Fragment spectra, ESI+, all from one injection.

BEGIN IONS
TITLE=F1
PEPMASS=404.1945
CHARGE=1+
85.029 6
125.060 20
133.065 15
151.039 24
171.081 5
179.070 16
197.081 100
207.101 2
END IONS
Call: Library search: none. Formula: undetermined. Low-mass fragments fit 125.060 C7H9O2+, 85.029 C4H5O2+. RT 103 s.

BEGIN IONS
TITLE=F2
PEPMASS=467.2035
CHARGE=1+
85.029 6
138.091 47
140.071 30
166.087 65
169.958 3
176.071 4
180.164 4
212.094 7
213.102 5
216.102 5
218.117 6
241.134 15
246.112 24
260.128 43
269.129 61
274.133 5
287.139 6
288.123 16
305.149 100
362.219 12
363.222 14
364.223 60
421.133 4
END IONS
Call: Ion formula probably C22H31N2O9+. RT 105 s.
Fragment ions: 305.149 C16H21N2O4+ (loss of C6H10O5) | 288.123 C16H18NO4+ (loss of C6H13NO5) | 287.139 C16H19N2O3+ (loss of C6H12O6) | 269.129 C16H17N2O2+ (loss of C6H14O7) | 260.128 C15H18NO3+ | 246.112 C14H16NO3+ | 241.134 C15H17N2O+ | 218.117 C13H16NO2+ | 216.102 C13H14NO2+ | 213.102 C13H13N2O+ | 166.087 C9H12NO2+ | 140.071 C7H10NO2+ | 138.091 C8H12NO+ | 85.029 C4H5O2+

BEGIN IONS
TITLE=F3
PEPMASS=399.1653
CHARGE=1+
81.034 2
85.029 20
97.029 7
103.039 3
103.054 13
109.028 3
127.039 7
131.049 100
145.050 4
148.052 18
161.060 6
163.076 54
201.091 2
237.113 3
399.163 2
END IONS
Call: Tentatively COc1cc(C=CCO)ccc1OC(CO)COC1OC(CO)C(O)C(O)C1O or a related isomer (C19H28O10, [M+H-H2O]+). RT 109 s.
Fragment ions: 399.163 C19H27O9+ precursor | 163.076 C10H11O2+ | 161.060 C10H9O2+ | 148.052 C9H8O2+• | 131.049 C9H7O+ | 127.039 C6H7O3+ | 103.054 C8H7+ | 97.029 C5H5O2+ | 85.029 C4H5O2+
Structure candidates for C19H28O10 [M+H-H2O]+, most likely first: 0.14 COc1cc(C=CCO)ccc1OC(CO)COC1OC(CO)C(O)C(O)C1O | 0.04 COc1cc(C=CCOC(CO)COC2OC(CO)C(O)C(O)C2O)ccc1O | 0.82 something else

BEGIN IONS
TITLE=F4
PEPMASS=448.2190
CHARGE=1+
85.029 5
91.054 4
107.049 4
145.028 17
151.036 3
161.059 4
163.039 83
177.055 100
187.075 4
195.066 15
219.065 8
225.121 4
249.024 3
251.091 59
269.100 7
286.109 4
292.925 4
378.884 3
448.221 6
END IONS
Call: Ion formula probably C20H34NO10+. This scan alone may not settle the call. RT 111 s.
Fragment ions: 448.221 C20H34NO10+ precursor | 219.065 C12H11O4+ | 195.066 C10H11O4+ | 187.075 C12H11O2+ | 177.055 C10H9O3+ | 163.039 C9H7O3+ | 145.028 C9H5O2+ | 91.054 C7H7+ | 85.029 C4H5O2+

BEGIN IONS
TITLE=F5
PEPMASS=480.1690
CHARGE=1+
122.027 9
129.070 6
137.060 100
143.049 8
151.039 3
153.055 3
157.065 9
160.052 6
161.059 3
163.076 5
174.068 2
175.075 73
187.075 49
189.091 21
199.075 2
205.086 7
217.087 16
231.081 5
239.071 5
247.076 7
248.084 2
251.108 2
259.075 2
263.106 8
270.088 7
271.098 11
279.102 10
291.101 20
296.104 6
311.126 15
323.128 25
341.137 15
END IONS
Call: Ion formula probably C23H30NO8S+. RT 112 s.
Fragment ions: 341.137 C20H21O5+ (loss of C3H9NO3S) | 323.128 C20H19O4+ (loss of C3H11NO4S) | 279.102 C18H15O3+ | 271.098 C16H15O4+ | 263.106 C18H15O2+ | 247.076 C17H11O2+ | 239.071 C15H11O3+ | 231.081 C17H11O+ | 217.087 C13H13O3+ | 205.086 C12H13O3+ | 189.091 C12H13O2+ | 187.075 C12H11O2+ | 175.075 C11H11O2+ | 163.076 C10H11O2+ | 157.065 C11H9O+ | 143.049 C10H7O+ | 137.060 C8H9O2+ | 129.070 C10H9+ | 122.027 C3H8NO2S+

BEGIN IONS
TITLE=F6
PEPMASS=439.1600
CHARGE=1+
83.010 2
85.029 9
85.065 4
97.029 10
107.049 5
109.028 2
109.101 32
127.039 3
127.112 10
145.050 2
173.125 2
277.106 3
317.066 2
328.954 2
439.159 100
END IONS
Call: Ion formula probably C19H28NaO10+. This ion alone may not settle the call. RT 113 s.
Fragment ions: 439.159 C19H28NaO10+ precursor | 145.050 C6H9O4+ | 127.112 C8H15O+ | 127.039 C6H7O3+ | 109.101 C8H13+ | 109.028 C6H5O2+ | 107.049 C7H7O+ | 97.029 C5H5O2+ | 85.065 C5H9O+ | 85.029 C4H5O2+ | 83.010 C2H4NaO2+

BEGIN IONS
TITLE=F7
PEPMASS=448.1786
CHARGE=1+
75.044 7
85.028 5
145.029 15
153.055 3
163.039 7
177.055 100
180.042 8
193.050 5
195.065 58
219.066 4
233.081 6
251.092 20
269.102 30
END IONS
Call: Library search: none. Tentative formulas, best first: C23H30NO6S+, score 0.37. Low-mass fragments fit 85.028 C4H5O2+, 75.044 C3H7O2+. RT 115 s.

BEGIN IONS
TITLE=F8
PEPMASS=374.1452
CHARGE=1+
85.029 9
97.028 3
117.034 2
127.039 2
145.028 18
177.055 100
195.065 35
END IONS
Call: Tentatively COc1cc(C=CC(=O)O)ccc1OC1OC(CO)C(O)C(O)C1O or a related isomer (C16H20O9, [M+NH4]+). Class: Organooxygen compounds. RT 115 s.
Fragment ions: 195.065 C10H11O4+ (loss of C6H13NO5) | 177.055 C10H9O3+ (loss of C6H15NO6) | 145.028 C9H5O2+ | 85.029 C4H5O2+
Structure candidates for C16H20O9 [M+NH4]+, most likely first: 0.61 COc1cc(C=CC(=O)O)ccc1OC1OC(CO)C(O)C(O)C1O | 0.12 Feruloyl Hexoside, COc1cc(C=CC(=O)OC2OC(CO)C(O)C(O)C2O)ccc1O | 0.27 something else

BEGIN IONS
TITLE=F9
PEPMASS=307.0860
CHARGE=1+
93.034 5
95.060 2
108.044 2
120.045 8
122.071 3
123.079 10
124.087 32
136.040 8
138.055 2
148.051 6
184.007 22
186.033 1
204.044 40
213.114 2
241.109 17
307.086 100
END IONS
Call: [M+H]+ of C13H14N4O3S, probably Cc1cc(C)nc(NS(=O)(=O)c2ccc(NC=O)cc2)n1. Class: Benzene and substituted derivatives. RT 120 s.
Fragment ions: 307.086 C13H15N4O3S+ precursor | 241.109 C13H13N4O+ (loss of H2O2S) | 213.114 C12H13N4+ (loss of CH2O3S) | 204.044 C6H10N3O3S+ (loss of C7H5N) | 184.007 C7H6NO3S+ from *S(=O)(=O)c1ccc(NC=O)cc1 | 148.051 C7H6N3O+ (loss of C6H9NO2S) | 138.055 C7H8NO2+ (loss of C6H7N3OS) | 136.040 C7H6NO2+ (loss of C6H9N3OS) | 124.087 C6H10N3+ from *Nc1nc(C)cc(C)n1 | 123.079 C6H9N3+• | 122.071 C6H8N3+ from *Nc1nc(C)cc(C)n1 | 120.045 C7H6NO+ from *c1ccc(NC=O)cc1 | 108.044 C6H6NO+ (loss of C7H9N3O2S) | 95.060 C5H7N2+ | 93.034 C6H5O+
Structure candidates for C13H14N4O3S [M+H]+, most likely first: 0.73 Cc1cc(C)nc(NS(=O)(=O)c2ccc(NC=O)cc2)n1 | 0.27 something else

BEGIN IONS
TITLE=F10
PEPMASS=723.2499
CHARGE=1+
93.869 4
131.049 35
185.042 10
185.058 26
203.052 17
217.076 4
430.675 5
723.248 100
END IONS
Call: Ion formula probably C32H44NaO17+. This scan alone may not settle the call. RT 121 s.
Fragment ions: 723.248 C32H44NaO17+ precursor | 203.052 C6H12NaO6+ | 185.058 C10H10NaO2+ | 185.042 C6H10NaO5+ | 131.049 C9H7O+

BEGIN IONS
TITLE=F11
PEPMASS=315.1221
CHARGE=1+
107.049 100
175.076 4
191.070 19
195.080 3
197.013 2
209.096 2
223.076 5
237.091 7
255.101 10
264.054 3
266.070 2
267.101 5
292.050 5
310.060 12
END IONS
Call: Ion formula probably C18H19O5+. RT 122 s.
Fragment ions: 267.101 C17H15O3+ (loss of CH4O2) | 255.101 C16H15O3+ (loss of C2H4O2) | 237.091 C16H13O2+ (loss of C2H6O3) | 223.076 C15H11O2+ (loss of C3H8O3) | 191.070 C11H11O3+ (loss of C7H8O2) | 175.076 C11H11O2+ (loss of C7H8O3) | 107.049 C7H7O+

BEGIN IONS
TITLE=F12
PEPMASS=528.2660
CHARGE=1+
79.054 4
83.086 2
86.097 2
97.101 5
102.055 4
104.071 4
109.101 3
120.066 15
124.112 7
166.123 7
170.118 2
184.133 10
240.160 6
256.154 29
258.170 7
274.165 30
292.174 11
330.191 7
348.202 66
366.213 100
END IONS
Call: Ion C22H42NO13+, likely [M+H]+ of C22H41NO13; structure open. RT 123 s.
Fragment ions: 366.213 C16H32NO8+ (loss of C6H10O5) | 348.202 C16H30NO7+ (loss of C6H12O6) | 330.191 C16H28NO6+ (loss of C6H14O7) | 274.165 C13H24NO5+ | 258.170 C13H24NO4+ | 256.154 C13H22NO4+ | 240.160 C13H22NO3+ | 184.133 C10H18NO2+ | 166.123 C10H16NO+ | 124.112 C8H14N+ | 120.066 C4H10NO3+ | 104.071 C4H10NO2+ | 97.101 C7H13+ | 79.054 C6H7+

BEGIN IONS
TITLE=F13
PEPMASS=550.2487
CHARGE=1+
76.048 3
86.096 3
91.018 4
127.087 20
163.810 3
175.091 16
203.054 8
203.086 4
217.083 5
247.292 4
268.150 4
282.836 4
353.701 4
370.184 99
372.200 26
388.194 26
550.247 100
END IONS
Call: Ion formula probably C22H41NNaO13+. This scan alone may not settle the call. RT 123 s.
Fragment ions: 550.247 C22H41NNaO13+ precursor | 388.194 C16H31NNaO8+ (loss of C6H10O5) | 372.200 C16H31NNaO7+ (loss of C6H10O6) | 370.184 C16H29NNaO7+ (loss of C6H12O6) | 203.086 C16H11+ | 203.054 C6H12NaO6+

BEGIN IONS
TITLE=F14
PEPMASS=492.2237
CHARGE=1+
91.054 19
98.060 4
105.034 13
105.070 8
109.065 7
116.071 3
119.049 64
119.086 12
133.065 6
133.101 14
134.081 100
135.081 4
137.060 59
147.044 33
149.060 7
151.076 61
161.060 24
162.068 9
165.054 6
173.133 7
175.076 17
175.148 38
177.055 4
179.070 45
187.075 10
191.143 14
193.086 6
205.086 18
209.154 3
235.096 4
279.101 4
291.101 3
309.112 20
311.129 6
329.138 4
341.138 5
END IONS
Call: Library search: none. Tentative formulas, best first: C25H34NO9+, score 0.85. If right, neutral C25H30O9, [M+NH4]+. Assuming C25H34NO9+: fragments: 341.138 C20H21O5+, 311.129 C19H19O4+, 205.086 C12H13O3+, 193.086 C11H13O3+, 191.143 C13H19O+, 187.075 C12H11O2+, 179.070 C10H11O3+, 175.148 C13H19+, 175.076 C11H11O2+, 173.133 C13H17+, 165.054 C9H9O3+, 161.060 C10H9O2+, 151.076 C9H11O2+, 149.060 C9H9O2+, 147.044 C9H7O2+, 137.060 C8H9O2+, 133.101 C10H13+, 133.065 C9H9O+, 119.086 C9H11+, 119.049 C8H7O+, 109.065 C7H9O+, 105.070 C8H9+, 105.034 C7H5O+, 91.054 C7H7+. RT 124 s.

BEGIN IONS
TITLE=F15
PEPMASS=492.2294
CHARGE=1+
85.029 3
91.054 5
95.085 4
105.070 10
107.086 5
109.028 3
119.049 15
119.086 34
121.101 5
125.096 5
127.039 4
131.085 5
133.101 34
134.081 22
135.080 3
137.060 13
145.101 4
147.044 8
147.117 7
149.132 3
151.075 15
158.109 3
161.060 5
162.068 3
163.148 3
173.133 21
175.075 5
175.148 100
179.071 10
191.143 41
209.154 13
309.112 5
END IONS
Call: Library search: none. Tentative formulas, best first: C18H38NO14+, score 0.63. If right, neutral C18H34O14, [M+NH4]+. Assuming C18H38NO14+: fragment formulas: 209.154 C13H21O2+, 191.143 C13H19O+, 179.071 C10H11O3+, 175.148 C13H19+, 175.075 C11H11O2+, 173.133 C13H17+, 161.060 C10H9O2+, 151.075 C9H11O2+, 147.117 C11H15+, 147.044 C9H7O2+, 145.101 C11H13+, 137.060 C8H9O2+, 133.101 C10H13+, 131.085 C10H11+, 125.096 C8H13O+, 121.101 C9H13+, 119.086 C9H11+, 119.049 C8H7O+, 107.086 C8H11+, 105.070 C8H9+, 95.085 C7H11+, 91.054 C7H7+. RT 125 s.

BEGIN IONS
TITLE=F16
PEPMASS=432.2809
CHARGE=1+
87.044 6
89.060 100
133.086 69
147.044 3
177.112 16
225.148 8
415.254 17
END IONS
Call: [M+NH4]+ of C18H38O10, probably Nonaethylene glycol, OCCOCCOCCOCCOCCOCCOCCOCCOCCO. RT 126 s.
Fragment ions: 415.254 C18H39O10+ (loss of NH3) | 225.148 C13H21O3+ | 177.112 C8H17O4+ from *CCOCCOCCOCCO | 133.086 C6H13O3+ from *CCOCCOCCO | 89.060 C4H9O2+ from *CCOCCO | 87.044 C4H7O2+
Structure candidates for C18H38O10 [M+NH4]+, most likely first: 0.88 Nonaethylene glycol, OCCOCCOCCOCCOCCOCCOCCOCCOCCO | 0.12 something else

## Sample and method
Organism or sample type: Cucumis melo
MS platform: Q Exactive
Study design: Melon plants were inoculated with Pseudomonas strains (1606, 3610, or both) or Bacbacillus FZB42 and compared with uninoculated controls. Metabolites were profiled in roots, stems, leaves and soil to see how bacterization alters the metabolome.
Sample: material: stem 2; treatment: Pseudomonas 1606 and 3610 together
Dataset: bacterized plants
